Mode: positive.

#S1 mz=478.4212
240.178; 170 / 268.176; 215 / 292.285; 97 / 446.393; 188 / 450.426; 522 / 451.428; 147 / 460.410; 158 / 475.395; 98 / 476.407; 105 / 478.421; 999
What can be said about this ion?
Losses from the precursor: H2O to 460.410, CO to 450.426, CH4O to 446.393. Eluted at 475 s.

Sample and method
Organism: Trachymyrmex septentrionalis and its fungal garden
Acquired on: impact HD
Material: fungus garden
Latitude and longitude as deposited: 34.58 N, 78.45 W
Extract: dichloromethane:methanol 2:1
Dataset: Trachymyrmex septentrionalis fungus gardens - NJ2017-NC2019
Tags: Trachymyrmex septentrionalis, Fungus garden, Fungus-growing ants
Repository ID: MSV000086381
